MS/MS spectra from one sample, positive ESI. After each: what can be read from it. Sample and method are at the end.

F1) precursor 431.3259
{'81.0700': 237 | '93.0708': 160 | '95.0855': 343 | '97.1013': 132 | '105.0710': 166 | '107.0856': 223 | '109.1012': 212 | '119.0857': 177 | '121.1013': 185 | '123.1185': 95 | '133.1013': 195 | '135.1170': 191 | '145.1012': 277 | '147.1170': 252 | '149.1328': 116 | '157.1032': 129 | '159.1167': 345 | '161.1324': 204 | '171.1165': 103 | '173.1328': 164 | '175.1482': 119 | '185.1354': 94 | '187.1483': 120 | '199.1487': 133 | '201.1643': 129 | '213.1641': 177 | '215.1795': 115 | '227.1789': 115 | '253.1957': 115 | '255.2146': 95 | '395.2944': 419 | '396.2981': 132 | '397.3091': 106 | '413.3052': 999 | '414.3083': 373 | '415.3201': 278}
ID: Fragments with one fitting formula: 173.1328 C13H17+, 161.1324 C12H17+, 159.1167 C12H15+, 149.1328 C11H17+, 147.1170 C11H15+, 145.1012 C11H13+, 135.1170 C10H15+, 133.1013 C10H13+, 121.1013 C9H13+, 119.0857 C9H11+, 109.1012 C8H13+, 107.0856 C8H11+, 105.0710 C8H9+, 97.1013 C7H13+, 95.0855 C7H11+, 93.0708 C7H9+, 81.0700 C6H9+. Formula: undetermined. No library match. Retention 4.4 min.

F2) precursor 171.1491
{'55.0548': 95 = C4H7+ loss of C5H12N2O | '57.0706': 18 | '67.0549': 19 | '69.0707': 58 = C5H9+ loss of C4H10N2O | '72.0446': 563 = C3H6NO+ loss of C6H13N | '83.0856': 188 = C6H11+ loss of C3H8N2O | '86.0970': 20 | '89.0709': 904 = C3H9N2O+ loss of C6H10 | '97.1019': 24 | '99.0041': 21 | '100.1131': 22 | '107.0867': 21 | '122.0193': 139 | '130.9678': 40 | '131.0869': 35 | '132.0048': 40 | '148.9772': 109 | '150.0141': 259 | '171.1491': 999 = C9H19N2O+ (precursor)}
ID: Tentatively 3-Cyclohexyl-1,1-dimethylurea, CN(C)C(=O)NC1CCCCC1 (C9H18N2O, [M+H]+). Retention 4.4 min.
Structure candidates for C9H18N2O [M+H]+, most likely first: 0.63 3-Cyclohexyl-1,1-dimethylurea, CN(C)C(=O)NC1CCCCC1; 0.37 other

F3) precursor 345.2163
{'81.0700': 38 | '93.0689': 21 | '95.0854': 34 | '107.0854': 24 | '109.1012': 33 | '121.1013': 24 | '123.0554': 26 | '146.0601': 212 = C9H8NO+ loss of C11H21NO2 | '147.0550': 268 = C8H7N2O+ loss of C12H22O2 | '161.0707': 68 = C9H9N2O+ loss of C11H20O2 | '162.0549': 42 = C9H8NO2+ loss of C11H21NO | '172.0392': 65 = C10H6NO2+ loss of C10H23NO | '179.1421': 23 | '184.0756': 34 | '201.0655': 23 | '205.0607': 78 = C10H9N2O3+ loss of C10H20 | '206.0685': 133 = C10H10N2O3+• | '207.0762': 67 = C10H11N2O3+ loss of C10H18 | '216.0650': 49 = C12H10NO3+ loss of C8H19N | '219.0763': 159 = C11H11N2O3+ loss of C9H18 | '220.0793': 21 | '228.0713': 60 | '243.0945': 31 | '271.0895': 41 | '282.1841': 20 | '283.1665': 25 | '284.1999': 293 = C19H26NO+ loss of CH3NO2 | '285.1953': 999 = C18H25N2O+ loss of C2H4O2 | '286.1985': 234 | '289.0995': 22 | '299.2107': 35 | '310.1792': 21 | '327.2036': 27 | '329.1728': 39 | '345.2169': 914 = C20H29N2O3+ (precursor)}
ID: C20H29N2O3+; most likely C20H28N2O3 as [M+H]+. No structure assigned. Retention 4.5 min.

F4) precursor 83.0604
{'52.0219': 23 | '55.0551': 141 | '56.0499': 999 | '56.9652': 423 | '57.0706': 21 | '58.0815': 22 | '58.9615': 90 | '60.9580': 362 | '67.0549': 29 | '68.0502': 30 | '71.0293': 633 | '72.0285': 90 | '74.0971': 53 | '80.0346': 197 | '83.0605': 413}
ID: Composition C4H7N2+; not identified further. A better scan would help confirm this. Some main peaks are unassigned, so the spectrum may be mixed. Retention 4.5 min.

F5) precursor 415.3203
{'67.0551': 72 = C5H7+ | '81.0699': 218 = C6H9+ | '93.0698': 130 = C7H9+ | '95.0855': 306 = C7H11+ | '97.1011': 144 = C7H13+ | '105.0711': 143 = C8H9+ | '107.0855': 212 = C8H11+ | '109.1012': 224 = C8H13+ | '119.0856': 158 = C9H11+ | '121.1027': 172 | '123.1169': 83 = C9H15+ | '131.0856': 94 = C10H11+ | '133.1013': 178 = C10H13+ | '135.1170': 154 = C10H15+ | '145.1013': 242 = C11H13+ | '147.1169': 190 = C11H15+ | '149.1325': 107 = C11H17+ | '157.1012': 71 = C12H13+ | '159.1167': 237 = C12H15+ | '161.1324': 158 = C12H17+ | '171.1192': 81 | '173.1326': 110 = C13H17+ | '175.1481': 88 = C13H19+ | '187.1483': 91 = C14H19+ | '189.1666': 85 | '199.1482': 98 = C15H19+ | '201.1639': 139 = C15H21+ | '213.1639': 203 = C16H21+ | '215.1794': 145 = C16H23+ | '227.1793': 138 = C17H23+ loss of C10H20O3 | '241.1951': 107 = C18H25+ loss of C9H18O3 | '255.2101': 160 = C19H27+ loss of C8H16O3 | '397.3099': 999 = C27H41O2+ loss of H2O | '398.3134': 330 | '399.3253': 130 | '415.3204': 348 = C27H43O3+ (precursor)}
ID: Likely trihydroxycholestanoic acid, CC(CCCC(C)C1CCC2C3C(O)CC4CC(O)CCC4(C)C3CC(O)C12C)C(=O)O or a close isomer (C27H46O5, [M+H-2H2O]+). Retention 4.5 min.
Structure candidates for C27H46O5 [M+H-2H2O]+, most likely first: 0.21 trihydroxycholestanoic acid, CC(CCCC(C)C1CCC2C3C(O)CC4CC(O)CCC4(C)C3CC(O)C12C)C(=O)O; 0.06 CC(CCCC(C)C1CC(O)C2C3C(O)CC4CC(O)CCC4(C)C3CCC12C)C(=O)O; 0.04 CCC1C(O)C2C(CC(O)C3(C)C(C(C)CC(C)C(=O)O)CCC23)C2(C)CCC(O)CC12; 0.69 other

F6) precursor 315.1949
{'60.0448': 735 | '67.0545': 144 = C5H7+ | '81.0700': 173 = C6H9+ | '93.0708': 95 = C7H9+ | '95.0854': 217 = C7H11+ | '107.0866': 145 = C8H11+ | '109.1012': 144 = C8H13+ | '121.1012': 128 = C9H13+ loss of C11H14O3 | '131.0855': 94 = C10H11+ loss of C10H16O3 | '133.1012': 120 = C10H13+ loss of C10H14O3 | '145.1011': 124 = C11H13+ loss of C9H14O3 | '147.0804': 188 = C10H11O+ loss of C10H16O2 | '147.1170': 149 = C11H15+ loss of C9H12O3 | '149.0961': 216 = C10H13O+ loss of C10H14O2 | '159.1166': 108 = C12H15+ loss of C8H12O3 | '161.0959': 118 = C11H13O+ loss of C9H14O2 | '163.1138': 87 | '171.1167': 92 = C13H15+ loss of C7H12O3 | '173.1350': 90 | '180.1046': 105 | '187.1120': 138 = C13H15O+ loss of C7H12O2 | '197.1326': 100 = C15H17+ loss of C5H10O3 | '211.1482': 111 = C16H19+ loss of C4H8O3 | '213.1308': 195 | '241.1946': 110 = C18H25+ loss of C2H2O3 | '251.1788': 206 = C19H23+ loss of CH2O2 + H2O | '253.1946': 245 = C19H25+ loss of CH2O3 | '269.1895': 428 = C19H25O+ loss of CH2O2 | '270.1926': 123 | '271.2094': 148 | '280.2625': 200 | '287.1996': 92 = C19H27O2+ loss of CO | '297.1891': 118 | '299.2043': 87 | '299.2411': 126 | '315.1948': 999 = C20H27O3+ (precursor)}
ID: Composition C20H27O3+; not identified further. Retention 4.5 min.

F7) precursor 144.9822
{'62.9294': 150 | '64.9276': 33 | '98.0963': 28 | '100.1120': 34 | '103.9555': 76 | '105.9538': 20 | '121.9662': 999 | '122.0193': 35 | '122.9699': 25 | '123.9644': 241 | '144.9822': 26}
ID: Reads as inorganic or metal-containing ion. Retention 4.5 min.

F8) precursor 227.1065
{'81.0700': 28 = C6H9+ loss of C9H6O2 | '85.0284': 28 = C4H5O2+ loss of C11H10 | '91.0542': 249 = C7H7+ loss of C8H8O2 | '92.0585': 20 | '93.0699': 24 = C7H9+ loss of C8H6O2 | '95.0865': 22 = C7H11+ loss of C8H4O2 | '97.0284': 43 = C5H5O2+ loss of C10H10 | '99.0451': 19 = C5H7O2+ loss of C10H8 | '103.0542': 57 = C8H7+ loss of C7H8O2 | '105.0698': 47 = C8H9+ loss of C7H6O2 | '107.0491': 54 = C7H7O+ loss of C8H8O | '115.0544': 37 = C9H7+ loss of C6H8O2 | '117.0699': 386 = C9H9+ loss of C6H6O2 | '118.0747': 45 | '121.0649': 197 = C8H9O+ loss of C7H6O | '122.0695': 21 | '123.0442': 64 = C7H7O2+ loss of C8H8 | '129.0715': 65 | '131.0856': 66 = C10H11+ loss of C5H4O2 | '135.0441': 71 = C8H7O2+ loss of C7H8 | '141.0699': 35 = C11H9+ loss of C4H6O2 | '143.0857': 101 = C11H11+ loss of C4H4O2 | '149.0597': 293 = C9H9O2+ loss of C6H6 | '150.0632': 48 | '165.0722': 24 | '166.0796': 31 | '167.0855': 104 = C13H11+ loss of C2H4O2 | '177.0702': 26 = C14H9+ loss of CH6O2 | '181.1018': 25 = C14H13+ loss of CH2O2 | '194.0727': 48 = C14H10O+• | '195.0804': 61 = C14H11O+ loss of CH4O | '196.0906': 24 | '199.1150': 25 | '209.0972': 38 = C15H13O+ loss of H2O | '212.0830': 76 = C14H12O2+• | '227.1065': 999 = C15H15O2+ (precursor)}
ID: Tentatively Pinosylvin methyl ether, COc1cc(O)cc(C=Cc2ccccc2)c1 (C15H14O2, [M+H]+). Retention 4.5 min.
Structure candidates for C15H14O2 [M+H]+, most likely first: 0.65 Pinosylvin methyl ether, COc1cc(O)cc(C=Cc2ccccc2)c1; 0.04 C=C1C(OC)=CC(=O)C1C=Cc1ccccc1; 0.03 5-methoxy-2-[(E)-2-phenylethenyl]phenol, COc1ccc(C=Cc2ccccc2)c(O)c1; 0.28 other

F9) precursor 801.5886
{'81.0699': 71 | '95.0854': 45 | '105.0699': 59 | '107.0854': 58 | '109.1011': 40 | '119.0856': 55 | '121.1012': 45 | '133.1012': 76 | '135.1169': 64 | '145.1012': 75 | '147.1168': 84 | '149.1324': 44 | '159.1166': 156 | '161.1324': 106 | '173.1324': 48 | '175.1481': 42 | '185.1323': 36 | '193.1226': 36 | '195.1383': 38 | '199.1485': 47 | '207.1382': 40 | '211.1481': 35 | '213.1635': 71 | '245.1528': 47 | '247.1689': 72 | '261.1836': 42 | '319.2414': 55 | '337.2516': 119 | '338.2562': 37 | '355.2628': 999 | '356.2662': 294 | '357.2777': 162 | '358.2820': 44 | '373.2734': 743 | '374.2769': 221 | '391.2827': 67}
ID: Fragments with one fitting formula: 161.1324 C12H17+, 159.1166 C12H15+, 147.1168 C11H15+, 145.1012 C11H13+, 135.1169 C10H15+, 133.1012 C10H13+, 119.0856 C9H11+, 107.0854 C8H11+, 105.0699 C8H9+, 81.0699 C6H9+. Formula: undetermined. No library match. Retention 4.5 min.

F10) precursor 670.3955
{'81.0699': 30 | '95.0855': 33 | '105.0709': 23 | '107.0869': 35 | '108.0126': 32 | '119.0871': 26 | '121.1014': 30 | '126.0221': 999 = C2H8NO3S+ | '127.0263': 23 | '128.0193': 27 | '133.1012': 33 | '145.1031': 28 | '147.1169': 34 | '149.1344': 24 | '159.1168': 92 = C12H15+ | '161.1324': 57 = C12H17+ | '173.1350': 37 | '175.1506': 25 | '185.1348': 22 | '199.1482': 38 | '208.0652': 41 = C7H14NO4S+ | '213.1672': 26 | '227.1464': 23 | '309.2622': 21 | '319.2425': 66 = C24H31+ | '337.2520': 146 = C24H33O+ | '338.2618': 39 | '355.2624': 102 = C24H35O2+ | '356.2732': 21 | '462.2672': 150 | '463.2710': 46 | '480.2779': 187 = C26H42NO5S+ loss of C9H18O4 | '481.2826': 59}
ID: Ion formula probably C35H60NO9S+. Retention 4.5 min.

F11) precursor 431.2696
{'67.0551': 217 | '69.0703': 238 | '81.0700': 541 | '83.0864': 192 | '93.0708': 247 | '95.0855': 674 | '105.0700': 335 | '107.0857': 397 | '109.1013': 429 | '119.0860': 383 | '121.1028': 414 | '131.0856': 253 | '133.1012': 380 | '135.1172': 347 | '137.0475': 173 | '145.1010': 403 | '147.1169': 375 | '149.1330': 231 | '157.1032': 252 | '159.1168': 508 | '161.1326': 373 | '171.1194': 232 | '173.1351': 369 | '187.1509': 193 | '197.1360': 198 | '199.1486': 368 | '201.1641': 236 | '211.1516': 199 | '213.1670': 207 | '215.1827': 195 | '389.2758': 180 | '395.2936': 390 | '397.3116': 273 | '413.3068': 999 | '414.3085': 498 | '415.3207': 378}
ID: Mass differences fit HCl to 395.2936. Fragments with one fitting formula: 161.1326 C12H17+, 159.1168 C12H15+, 149.1330 C11H17+, 147.1169 C11H15+, 145.1010 C11H13+, 135.1172 C10H15+, 133.1012 C10H13+, 131.0856 C10H11+, 119.0860 C9H11+, 109.1013 C8H13+, 107.0857 C8H11+, 105.0700 C8H9+, 95.0855 C7H11+, 93.0708 C7H9+, 83.0864 C6H11+, 81.0700 C6H9+, 69.0703 C5H9+, 67.0551 C5H7+. Formula: undetermined. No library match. Retention 4.5 min.

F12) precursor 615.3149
{'57.0339': 25 | '59.0495': 360 = C3H7O+ | '117.0910': 152 = C6H13O2+ | '126.0219': 30 | '146.0578': 103 = C7H9NNaO+ | '175.1329': 54 = C9H19O3+ | '184.0733': 34 | '188.0685': 39 | '190.0840': 43 = C9H13NNaO2+ | '202.0840': 836 = C10H13NNaO2+ | '203.0874': 82 | '281.1612': 36 | '313.1512': 999 | '314.1544': 174 | '315.1647': 45 | '325.1516': 323 | '326.1548': 65 | '463.2695': 44 | '464.2660': 31 | '490.2356': 20 | '615.3149': 79 = C33H44N4NaO6+ (precursor)}
ID: Tentatively Urobilinogen, CCC1=C(C)C(Cc2[nH]c(Cc3[nH]c(CC4NC(=O)C(C)=C4CC)c(C)c3CCC(=O)O)c(CCC(=O)O)c2C)NC1=O (C33H44N4O6, [M+Na]+). Retention 4.5 min.
Structure candidates for C33H44N4O6 [M+Na]+, most likely first: 0.54 Urobilinogen, CCC1=C(C)C(Cc2[nH]c(Cc3[nH]c(CC4NC(=O)C(C)=C4CC)c(C)c3CCC(=O)O)c(CCC(=O)O)c2C)NC1=O; 0.16 CCC1=C(C)C(Cc2[nH]c(Cc3[nH]c(CC4NC(=O)C(CC)=C4C)c(C)c3CCC(=O)O)c(CCC(=O)O)c2C)NC1=O; 0.30 other

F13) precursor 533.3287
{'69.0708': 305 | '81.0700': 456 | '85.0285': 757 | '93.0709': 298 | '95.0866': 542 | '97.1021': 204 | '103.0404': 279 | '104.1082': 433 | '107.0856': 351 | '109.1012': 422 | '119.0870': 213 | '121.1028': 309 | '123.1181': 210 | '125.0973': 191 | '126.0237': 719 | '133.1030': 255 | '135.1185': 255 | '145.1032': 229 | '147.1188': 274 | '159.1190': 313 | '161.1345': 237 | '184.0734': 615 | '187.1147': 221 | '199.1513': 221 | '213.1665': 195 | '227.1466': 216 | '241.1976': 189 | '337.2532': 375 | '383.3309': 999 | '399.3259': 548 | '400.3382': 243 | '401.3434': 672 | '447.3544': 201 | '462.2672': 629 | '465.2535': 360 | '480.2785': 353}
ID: Fragments with one fitting formula: 125.0973 C8H13O+, 109.1012 C8H13+, 107.0856 C8H11+, 104.1082 C5H14NO+, 97.1021 C7H13+, 95.0866 C7H11+, 93.0709 C7H9+, 85.0285 C4H5O2+, 81.0700 C6H9+, 69.0708 C5H9+. Often a marker: 104.1082 (choline); isomers are possible. Formula: undetermined. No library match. Retention 4.6 min.

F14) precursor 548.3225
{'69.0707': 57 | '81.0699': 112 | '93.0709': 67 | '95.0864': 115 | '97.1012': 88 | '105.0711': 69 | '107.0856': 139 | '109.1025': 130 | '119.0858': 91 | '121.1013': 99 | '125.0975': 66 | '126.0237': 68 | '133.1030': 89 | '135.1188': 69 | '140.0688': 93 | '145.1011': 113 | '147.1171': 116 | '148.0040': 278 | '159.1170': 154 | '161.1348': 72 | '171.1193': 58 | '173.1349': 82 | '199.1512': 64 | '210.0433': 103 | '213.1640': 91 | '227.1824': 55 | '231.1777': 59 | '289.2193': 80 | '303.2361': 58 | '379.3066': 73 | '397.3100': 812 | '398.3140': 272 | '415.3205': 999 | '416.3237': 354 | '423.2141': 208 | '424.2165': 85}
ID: Ion formula probably C27H50NO8S+. Retention 4.6 min.

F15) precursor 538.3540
{'60.0812': 42 = C3H10N+ | '81.0699': 36 | '86.0964': 172 = C5H12N+ | '93.0707': 24 | '95.0855': 51 = C7H11+ | '97.1021': 21 | '104.1070': 661 = C5H14NO+ | '105.1103': 37 | '107.0867': 38 | '109.1012': 42 = C8H13+ | '119.0870': 21 | '121.1014': 36 | '125.0014': 58 | '126.0221': 55 | '132.1021': 34 | '135.1169': 33 | '145.1033': 24 | '147.1169': 28 | '159.1167': 32 | '161.1325': 29 | '163.1139': 21 | '184.0734': 999 = C5H15NO4P+ | '185.0772': 62 | '201.1642': 29 | '253.1981': 21 | '315.1962': 32 | '333.2051': 50 | '379.3004': 29 | '502.3311': 29 | '504.3123': 42 = C25H47NO7P+ loss of CH6O | '520.3419': 141 = C26H51NO7P+ loss of H2O | '521.3459': 46}
ID: Ion formula probably C26H53NO8P+. A better scan would help confirm this. Retention 4.6 min.

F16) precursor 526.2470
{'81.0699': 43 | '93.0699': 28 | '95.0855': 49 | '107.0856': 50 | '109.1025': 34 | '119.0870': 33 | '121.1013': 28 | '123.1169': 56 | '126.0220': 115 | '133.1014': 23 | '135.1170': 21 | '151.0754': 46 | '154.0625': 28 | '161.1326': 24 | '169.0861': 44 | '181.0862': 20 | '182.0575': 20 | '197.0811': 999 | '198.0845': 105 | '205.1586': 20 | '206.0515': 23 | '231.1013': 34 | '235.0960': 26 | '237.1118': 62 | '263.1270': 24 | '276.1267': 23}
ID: Fragments with one fitting formula: 123.1169 C9H15+, 107.0856 C8H11+. Formula: undetermined. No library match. Retention 4.6 min.

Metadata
Organism or sample type: Mus musculus
MS platform: Q-Exactive
Preparation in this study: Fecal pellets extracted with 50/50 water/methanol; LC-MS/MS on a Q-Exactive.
Sample metadata: extract: 50/50 water/methanol; setting: In chamber; dose: 4 weeks; time: collection 6; genotype: LDLR knockout; latitude and longitude as deposited: 32.84 N, 117.26 W; treatment: intermittent hypoxia (IHH); material: feces; medium: high-fat diet; cage: 9
Dataset: Mouse Fecal Metabolites
